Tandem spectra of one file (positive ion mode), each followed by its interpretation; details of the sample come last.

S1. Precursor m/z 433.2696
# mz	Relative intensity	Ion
433.2678	229	precursor
357.2263	96
356.2210	320
315.1909	159	C15H27N2O5+
314.2111	218	C20H28NO2+
310.2159	261	C21H28NO+
298.1861	132
297.1845	478	C20H25O2+
269.1890	111
252.1830	247
251.1792	1000	C19H23+
218.9061	113
209.1321	91	C16H17+
195.1169	264	C15H15+
157.1009	86
74.0970	143	C4H12N+
60.0449	94	C2H6NO+
58.0658	100	C3H8N+
Assignment: Ion formula probably C24H37N2O5+. Another ion of the same compound would help confirm this. (p = 0.55). RT 2.6 min.

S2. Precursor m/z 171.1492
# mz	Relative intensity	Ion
171.1491	750	precursor
159.1046	173
150.0142	100
149.9402	371
148.9774	272
146.0811	566
132.0806	175
132.0659	117
131.9298	218
131.0856	291
130.9666	145
105.0547	98
90.9036	194
89.0714	880	C3H9N2O+ loss of C6H10
83.0860	230	C6H11+ loss of C3H8N2O
72.0450	835	C3H6NO+ loss of C6H13N
57.0342	1000	C3H5O+
55.0549	116	C4H7+
Assignment: Likely formula C9H18N2O ([M+H]+, ion C9H19N2O+). (p = 0.81). RT 2.6 min.

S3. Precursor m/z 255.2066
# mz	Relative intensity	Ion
255.2060	42	precursor
218.0704	33
199.1485	26
197.1723	35
196.1695	293	C12H22NO+ loss of C2H5NO
173.1326	44
138.1360	37
137.1325	345	C10H17+
125.0000	25
109.1015	25
95.0860	69	C7H11+
93.0703	21
82.0737	32
81.0704	487	C6H9+
74.0969	29
69.0706	23
60.0450	1000	C2H6NO+
57.0705	26
Assignment: Ion formula probably C14H27N2O2+. Another ion of the same compound would help confirm this. (p = 0.76). RT 2.6 min.

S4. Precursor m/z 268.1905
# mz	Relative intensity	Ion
268.1904	502	precursor
247.0259	1000
229.0154	204
173.1327	151
149.0962	172	C10H13O+
135.1170	184
133.1010	447
121.1015	185
119.0858	167	C9H11+
109.1019	224	C8H13+
107.0858	262	C8H11+
105.0701	196	C8H9+
95.0859	275	C7H11+
93.0702	243	C7H9+
81.0706	243	C6H9+
74.0970	529
70.0658	143
60.0451	386
Assignment: Ion formula C15H26NO3+; adduct and structure open. (p = 0.99). RT 2.6 min.

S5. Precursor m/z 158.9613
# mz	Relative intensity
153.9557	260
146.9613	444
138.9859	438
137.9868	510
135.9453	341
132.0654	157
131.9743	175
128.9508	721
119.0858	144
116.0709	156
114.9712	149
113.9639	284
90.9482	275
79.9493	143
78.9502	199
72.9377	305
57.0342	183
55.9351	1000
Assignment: Likely inorganic or metal-containing ion. (p = 0.80). RT 2.6 min.

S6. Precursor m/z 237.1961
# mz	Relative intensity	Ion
237.1958	325	precursor
179.1625	160
179.1062	52
178.1589	1000	C12H20N+ loss of C2H5NO
161.1321	78
136.1119	127	C9H14N+
136.0759	62	C8H10NO+
135.1169	50
133.1013	48
121.1013	204
119.0855	68	C9H11+
95.0858	48	C7H11+
93.0701	53	C7H9+
89.0602	68
81.0704	58	C6H9+
70.0657	50	C4H8N+
69.0705	44	C5H9+
60.0450	73	C2H6NO+
Assignment: Ion formula probably C14H25N2O+. (p = 0.79). RT 2.6 min.

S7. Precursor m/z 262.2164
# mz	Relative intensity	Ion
262.2162	1000	precursor
222.1850	51	C14H24NO+ loss of C3H4
205.1588	83	C14H21O+ loss of C3H7N
204.1750	55	C14H22N+ loss of C3H6O
203.1434	100	C14H19O+ loss of C3H9N
187.1479	63	C14H19+ loss of C3H9NO
161.1323	51
159.1169	85
147.1168	103
145.1013	124
136.1118	64	C9H14N+
131.0853	52
121.1012	51
119.0858	70	C9H11+
107.0858	71	C8H11+
105.0705	66	C8H9+
81.0701	52	C6H9+
60.0451	80	C2H6NO+
Assignment: Ion formula probably C17H28NO+. (p = 0.79). RT 2.6 min.

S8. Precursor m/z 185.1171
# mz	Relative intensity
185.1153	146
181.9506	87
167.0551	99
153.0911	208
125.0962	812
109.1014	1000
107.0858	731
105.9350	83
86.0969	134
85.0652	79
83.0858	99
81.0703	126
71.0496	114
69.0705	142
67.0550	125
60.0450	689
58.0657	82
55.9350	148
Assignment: Neutral losses: CH4O to 153.0911, C2H4O2 to 125.0962. Low-mass fragments fit 153.0911 C9H13O2+, 125.0962 C8H13O+, 109.1014 C8H13+, 107.0858 C8H11+, 85.0652 C5H9O+, 83.0858 C6H11+, 81.0703 C6H9+, 71.0496 C4H7O+. No confident formula. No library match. RT 2.6 min.

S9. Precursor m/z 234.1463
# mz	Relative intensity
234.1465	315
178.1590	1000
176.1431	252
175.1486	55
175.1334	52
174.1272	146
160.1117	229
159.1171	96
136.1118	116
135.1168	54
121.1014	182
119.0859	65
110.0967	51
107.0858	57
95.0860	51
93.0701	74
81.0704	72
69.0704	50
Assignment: Low-mass fragments fit 136.1118 C9H14N+, 110.0967 C7H12N+, 107.0858 C8H11+, 95.0860 C7H11+, 93.0701 C7H9+, 81.0704 C6H9+. No confident formula. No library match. RT 2.7 min.

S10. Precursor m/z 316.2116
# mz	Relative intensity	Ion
260.2003	189
259.1680	72
241.1588	80
219.7428	67
201.1638	266	C15H21+
199.1481	208	C15H19+
159.1169	149
157.1014	81
149.0963	121	C10H13O+
145.1010	201
131.0852	68
119.0852	72	C9H11+
109.1011	67	C8H13+
107.0856	71	C8H11+
95.0857	66	C7H11+
74.0970	1000
60.0451	83
57.0705	109	C4H9+
Assignment: Ion formula C16H30NO5+; adduct and structure open. A better scan would help confirm this. (p = 0.93). RT 2.7 min.

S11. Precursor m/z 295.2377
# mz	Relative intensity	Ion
236.2004	331	C15H26NO+ loss of C2H5NO
219.1746	151	C15H23O+ loss of C2H8N2O
201.1635	152	C15H21+ loss of C2H10N2O2
194.1902	551	C13H24N+
178.1673	192
177.1637	1000	C13H21+
159.1169	154
145.1011	137
135.1167	204
121.1014	913
109.1014	141	C8H13+
107.0858	210	C8H11+
95.0860	198	C7H11+
93.0704	144	C7H9+
81.0704	156	C6H9+
74.0970	302	C4H12N+
60.0450	746	C2H6NO+
57.0705	229	C4H9+
Assignment: Ion formula probably C17H31N2O2+. Another ion of the same compound would help confirm this. (p = 0.79). RT 2.7 min.

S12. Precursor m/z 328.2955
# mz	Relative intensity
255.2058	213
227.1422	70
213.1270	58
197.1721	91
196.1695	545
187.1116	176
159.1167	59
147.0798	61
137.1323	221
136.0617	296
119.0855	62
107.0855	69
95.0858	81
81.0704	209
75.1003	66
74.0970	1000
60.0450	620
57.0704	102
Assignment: Low-mass fragments fit 137.1323 C10H17+, 119.0855 C9H11+, 107.0855 C8H11+, 95.0858 C7H11+, 57.0704 C4H9+. No confident formula. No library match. RT 2.7 min.

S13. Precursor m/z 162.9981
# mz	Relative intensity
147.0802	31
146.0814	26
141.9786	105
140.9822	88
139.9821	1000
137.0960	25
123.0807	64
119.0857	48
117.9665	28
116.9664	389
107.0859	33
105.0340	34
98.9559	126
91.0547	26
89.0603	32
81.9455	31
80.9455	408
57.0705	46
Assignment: Likely inorganic or metal-containing ion. (p = 0.80). RT 2.7 min.

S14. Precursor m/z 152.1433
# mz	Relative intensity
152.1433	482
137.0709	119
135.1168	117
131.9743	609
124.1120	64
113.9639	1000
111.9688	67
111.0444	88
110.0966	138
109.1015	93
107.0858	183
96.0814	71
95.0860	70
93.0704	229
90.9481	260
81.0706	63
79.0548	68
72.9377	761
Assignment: Ion formula probably C10H18N+. Much of the strong signal is not assigned to this ion. RT 2.7 min.

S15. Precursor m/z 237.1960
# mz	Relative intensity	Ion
237.1958	304	precursor
179.1627	132
178.1590	1000	C12H20N+ loss of C2H5NO
161.1325	52
138.1277	38
136.1117	113	C9H14N+
135.1171	35
133.1014	45
121.1013	195
119.0858	42	C9H11+
109.1015	42	C8H13+
107.0856	48	C8H11+
95.0857	60	C7H11+
93.0702	43	C7H9+
89.0601	47
81.0704	56	C6H9+
70.0657	56	C4H8N+
60.0451	69	C2H6NO+
Assignment: Ion formula probably C14H25N2O+. (p = 0.79). RT 2.7 min.

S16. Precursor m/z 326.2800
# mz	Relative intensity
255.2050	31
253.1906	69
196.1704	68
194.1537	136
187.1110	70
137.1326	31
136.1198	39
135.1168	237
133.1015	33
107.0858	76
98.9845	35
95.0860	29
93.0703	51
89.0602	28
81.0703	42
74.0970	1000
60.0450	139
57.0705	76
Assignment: Low-mass fragments fit 107.0858 C8H11+, 93.0703 C7H9+. No confident formula. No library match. RT 2.7 min.

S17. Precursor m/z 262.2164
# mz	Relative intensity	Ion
262.2159	1000	precursor
217.0225	116
205.1585	101	C14H21O+ loss of C3H7N
204.1743	129	C14H22N+ loss of C3H6O
203.1428	146	C14H19O+ loss of C3H9N
187.1479	218	C14H19+ loss of C3H9NO
185.1320	66
159.1167	83
147.1166	112
145.1011	219
141.0155	114
119.0859	99	C9H11+
109.1015	114	C8H13+
107.0860	75	C8H11+
95.0858	91	C7H11+
81.0705	64	C6H9+
70.0658	98	C4H8N+
60.0450	122	C2H6NO+
Assignment: Ion formula probably C17H28NO+. (p = 0.79). RT 2.7 min.

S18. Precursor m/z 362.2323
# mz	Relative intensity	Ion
362.2325	345	precursor
305.2586	1000
303.2420	280
303.1968	349
285.2219	563	C20H29O+ loss of CH3NO3
285.1856	954	C19H25O2+ loss of C2H7NO2
267.2096	825
255.2106	292	C19H27+
229.1582	561	C16H21O+
225.1640	290	C17H21+
211.1482	354	C16H19+
173.1323	283
159.1165	274
145.1013	421
109.1014	278	C8H13+
85.0652	305	C5H9O+
70.0657	261
60.0450	500
Assignment: Ion formula C21H32NO4+; adduct and structure open. (p = 1.00). RT 2.7 min.

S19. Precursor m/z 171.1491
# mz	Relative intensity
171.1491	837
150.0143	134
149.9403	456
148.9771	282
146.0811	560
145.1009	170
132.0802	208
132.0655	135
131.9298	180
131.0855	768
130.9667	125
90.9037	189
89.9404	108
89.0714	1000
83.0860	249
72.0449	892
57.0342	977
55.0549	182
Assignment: Likely formula C9H18N2O ([M+H]+, ion C9H19N2O+). RT 2.8 min.

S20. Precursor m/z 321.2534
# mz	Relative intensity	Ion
321.2551	652	precursor
264.2312	370
263.2199	256
262.2160	1000	C17H28NO+ loss of C2H5NO
246.2209	237	C17H28N+ loss of C2H5NO2
203.1795	496	C15H23+
190.1223	236	C12H16NO+
180.1746	541	C12H22N+
148.1116	261	C10H14N+
133.1009	248
109.1014	230	C8H13+
107.0858	251	C8H11+
100.0760	513	C5H10NO+
82.0658	291	C5H8N+
74.0970	561	C4H12N+
70.0658	271	C4H8N+
60.0451	509	C2H6NO+
58.0658	559	C3H8N+
Assignment: Ion formula probably C19H33N2O2+. (p = 0.77). RT 2.8 min.

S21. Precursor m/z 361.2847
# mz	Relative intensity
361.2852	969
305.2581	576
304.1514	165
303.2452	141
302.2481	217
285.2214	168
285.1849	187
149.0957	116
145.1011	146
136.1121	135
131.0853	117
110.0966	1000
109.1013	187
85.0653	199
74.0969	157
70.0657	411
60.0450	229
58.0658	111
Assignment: Low-mass fragments fit 136.1121 C9H14N+, 110.0966 C7H12N+, 109.1013 C8H13+, 85.0653 C5H9O+, 74.0969 C4H12N+. No confident formula. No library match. RT 2.8 min.

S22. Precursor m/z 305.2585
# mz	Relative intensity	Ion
305.2581	1000	precursor
247.2248	43
246.2213	214	C17H28N+ loss of C2H5NO
229.1950	29	C17H25+ loss of C2H8N2O
206.1899	23	C14H24N+ loss of C5H9NO
190.1677	15
189.1637	96	C14H21+
149.1324	20
147.1167	27
133.1012	20
121.1012	19
119.0857	15	C9H11+
112.0758	29	C6H10NO+
108.0811	16	C7H10N+
107.0858	15	C8H11+
70.0657	83	C4H8N+
60.0451	14	C2H6NO+
58.0658	14	C3H8N+
Assignment: Ion formula probably C19H33N2O+. (p = 0.82). RT 2.8 min.

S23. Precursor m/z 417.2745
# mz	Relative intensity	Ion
417.2744	1000	precursor
358.2361	265
340.2275	214	C22H30NO2+ loss of C2H7NO2
300.2010	240
299.1994	762
298.2153	200
253.1957	294	C19H25+
211.1485	239	C16H19+
188.1071	170	C12H14NO+
171.1165	377
157.1012	236
149.0233	272	C8H5O3+
145.1013	252
85.1016	234	C6H13+
74.0970	563	C4H12N+
71.0861	308	C5H11+
60.0449	211	C2H6NO+
57.0705	222	C4H9+
Assignment: Ion formula C24H37N2O4+; adduct and structure open. Another ion of the same compound would help confirm this. (p = 0.98). RT 2.8 min.

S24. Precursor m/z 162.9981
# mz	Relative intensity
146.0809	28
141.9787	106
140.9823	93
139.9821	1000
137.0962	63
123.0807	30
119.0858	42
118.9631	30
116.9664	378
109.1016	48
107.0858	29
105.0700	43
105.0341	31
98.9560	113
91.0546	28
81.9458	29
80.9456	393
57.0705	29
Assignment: Likely inorganic or metal-containing ion. (p = 0.80). RT 2.8 min.

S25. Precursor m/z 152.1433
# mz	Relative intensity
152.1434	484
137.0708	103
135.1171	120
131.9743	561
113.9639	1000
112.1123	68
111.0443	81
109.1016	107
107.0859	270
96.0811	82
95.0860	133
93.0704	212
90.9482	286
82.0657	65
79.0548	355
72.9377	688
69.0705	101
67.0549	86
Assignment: Ion formula probably C10H18N+. Much of the strong signal is not assigned to this ion. RT 2.8 min.

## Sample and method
Source given for the study: environmental samples
MS platform: Q Exactive HF
Preparation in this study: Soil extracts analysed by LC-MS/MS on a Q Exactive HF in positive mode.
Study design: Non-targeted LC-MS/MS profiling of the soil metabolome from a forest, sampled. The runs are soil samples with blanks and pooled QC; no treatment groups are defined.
Method: positive mode LC-MS/MS, Q Exactive HF
Material: forest soil
Setting: forest
Project: Tuebingen Forest Soil Meta-Metabolome
Accession: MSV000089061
